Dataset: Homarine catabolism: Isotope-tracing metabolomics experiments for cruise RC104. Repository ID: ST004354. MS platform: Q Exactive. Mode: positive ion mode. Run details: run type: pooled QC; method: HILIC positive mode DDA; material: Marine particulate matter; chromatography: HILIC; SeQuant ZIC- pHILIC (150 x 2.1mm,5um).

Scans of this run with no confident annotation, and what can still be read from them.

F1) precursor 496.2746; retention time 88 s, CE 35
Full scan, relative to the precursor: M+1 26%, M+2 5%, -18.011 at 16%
55.019 / 7 <C3H3O+>; 66.067 / 6; 89.060 / 19 <C4H9O2+>; 99.044 / 95 <C5H7O2+>; 111.044 / 15 <C6H7O2+>; 133.086 / 9 <C6H13O3+>; 137.059 / 6; 142.075 / 5; 155.070 / 46 <C8H11O3+>; 173.081 / 45 <C8H13O4+>; 217.107 / 100 <C10H17O5+>; 235.117 / 12 <C10H19O6+>; 261.133 / 9 <C12H21O6+>; 261.258 / 5 <C19H33+>; 277.942 / 5; 282.092 / 5; 283.917 / 5; 323.170 / 22 <C14H27O8+>; 345.155 / 10; 389.181 / 9; 433.207 / 92 <C20H33O10+ (C2H9NO lost)>; 451.216 / 11; 461.201 / 7; 475.273 / 5; 479.266 / 8; 496.276 / 61 <C22H42NO11+ precursor>
Assignment: Ion formula probably C22H42NO11+.

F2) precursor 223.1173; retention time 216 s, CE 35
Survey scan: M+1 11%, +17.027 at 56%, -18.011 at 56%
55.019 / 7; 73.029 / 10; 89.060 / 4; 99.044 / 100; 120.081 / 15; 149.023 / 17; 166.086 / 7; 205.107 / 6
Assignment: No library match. Formula candidates: C9H19O6+ (score 0.93, explains 43%). Top candidate: [M+H]+ of C9H18O6. Under C9H19O6+: fragment formulas: 205.107 C9H17O5+, 99.044 C5H7O2+, 89.060 C4H9O2+, 73.029 C3H5O2+, 55.019 C3H3O+.

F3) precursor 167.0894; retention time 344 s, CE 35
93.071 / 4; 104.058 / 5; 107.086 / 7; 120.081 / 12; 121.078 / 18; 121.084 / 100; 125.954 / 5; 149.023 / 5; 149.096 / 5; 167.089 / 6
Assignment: The ion is C9H12NO2+. What was isolated is the M+1 isotope of that ion.

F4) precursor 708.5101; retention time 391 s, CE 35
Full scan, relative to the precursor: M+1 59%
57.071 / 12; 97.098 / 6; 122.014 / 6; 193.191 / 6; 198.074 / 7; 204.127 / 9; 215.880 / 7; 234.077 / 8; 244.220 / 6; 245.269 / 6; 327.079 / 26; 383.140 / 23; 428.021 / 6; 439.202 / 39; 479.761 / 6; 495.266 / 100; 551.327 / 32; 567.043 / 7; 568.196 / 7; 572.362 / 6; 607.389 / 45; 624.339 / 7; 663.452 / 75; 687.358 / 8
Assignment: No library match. Formula candidates: C37H76NO7P2+ (score 0.13, explains 67%).

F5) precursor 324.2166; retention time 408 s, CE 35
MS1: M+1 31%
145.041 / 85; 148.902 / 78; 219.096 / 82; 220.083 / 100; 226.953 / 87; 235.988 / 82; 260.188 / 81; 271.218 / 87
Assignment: Ion formula probably C18H30NO4+.

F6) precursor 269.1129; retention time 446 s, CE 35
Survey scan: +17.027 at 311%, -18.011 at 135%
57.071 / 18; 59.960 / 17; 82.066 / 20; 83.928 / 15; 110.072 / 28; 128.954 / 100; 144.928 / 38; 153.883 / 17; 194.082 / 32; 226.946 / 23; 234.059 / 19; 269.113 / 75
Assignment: Ion formula probably C12H17N2O5+. Some main peaks are unassigned, so the spectrum may be mixed.

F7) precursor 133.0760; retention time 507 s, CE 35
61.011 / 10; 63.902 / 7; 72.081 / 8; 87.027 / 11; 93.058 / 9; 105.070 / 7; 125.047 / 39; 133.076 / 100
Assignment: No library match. No confident formula. Small ions: 105.070 C8H9+. The spectrum may be mixed.

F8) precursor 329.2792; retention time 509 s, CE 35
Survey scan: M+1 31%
63.059 / 4; 66.012 / 5; 108.900 / 5; 124.897 / 12; 164.143 / 5; 253.016 / 5; 256.288 / 5; 276.232 / 32 <C18H30NO+ (2 H2O + NH3 lost)>; 280.998 / 5; 293.259 / 25 <C18H33N2O+ (2 H2O lost)>; 301.998 / 5; 311.269 / 13; 329.279 / 100 <C18H37N2O3+ precursor>
Assignment: Ion formula probably C18H37N2O3+. The call may need more than this one scan.

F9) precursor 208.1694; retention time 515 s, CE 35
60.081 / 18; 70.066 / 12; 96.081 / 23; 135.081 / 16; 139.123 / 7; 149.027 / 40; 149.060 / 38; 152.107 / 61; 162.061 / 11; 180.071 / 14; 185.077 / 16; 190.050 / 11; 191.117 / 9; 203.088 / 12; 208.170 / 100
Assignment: The ion is C13H22NO+. The spectrum may be mixed.

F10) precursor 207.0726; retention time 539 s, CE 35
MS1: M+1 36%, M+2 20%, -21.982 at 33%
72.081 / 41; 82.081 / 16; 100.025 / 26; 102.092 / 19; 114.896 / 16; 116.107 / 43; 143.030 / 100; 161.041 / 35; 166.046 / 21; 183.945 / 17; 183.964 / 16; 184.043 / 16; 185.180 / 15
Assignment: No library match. No confident formula. Small ions: 72.081 C4H10N+.

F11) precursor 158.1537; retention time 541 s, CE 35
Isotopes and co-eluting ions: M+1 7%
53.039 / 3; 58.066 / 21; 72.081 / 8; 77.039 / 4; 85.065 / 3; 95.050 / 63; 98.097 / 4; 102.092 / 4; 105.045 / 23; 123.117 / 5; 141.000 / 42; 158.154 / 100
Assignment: Ion formula probably C9H20NO+. The call may need more than this one scan.

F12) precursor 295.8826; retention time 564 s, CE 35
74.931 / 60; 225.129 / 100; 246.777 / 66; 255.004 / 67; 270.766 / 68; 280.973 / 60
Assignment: Reads as inorganic or metal-containing ion.

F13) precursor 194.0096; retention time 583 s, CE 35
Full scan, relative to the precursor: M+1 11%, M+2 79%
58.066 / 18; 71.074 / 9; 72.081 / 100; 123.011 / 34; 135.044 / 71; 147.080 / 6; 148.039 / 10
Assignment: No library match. No confident formula.

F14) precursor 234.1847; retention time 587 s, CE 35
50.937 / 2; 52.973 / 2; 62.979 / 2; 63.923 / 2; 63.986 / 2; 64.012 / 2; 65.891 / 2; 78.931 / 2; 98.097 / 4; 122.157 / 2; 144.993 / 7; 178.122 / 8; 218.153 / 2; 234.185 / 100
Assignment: Ion formula probably C15H24NO+. May be an in-source fragment. The spectrum may be mixed.

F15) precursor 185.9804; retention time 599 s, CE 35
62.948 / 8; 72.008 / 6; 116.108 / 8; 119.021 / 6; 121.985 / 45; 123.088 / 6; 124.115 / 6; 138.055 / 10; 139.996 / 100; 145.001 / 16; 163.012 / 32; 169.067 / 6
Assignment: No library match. No confident formula. Small ions: 72.008 C2H2NO2+. The spectrum may be mixed.
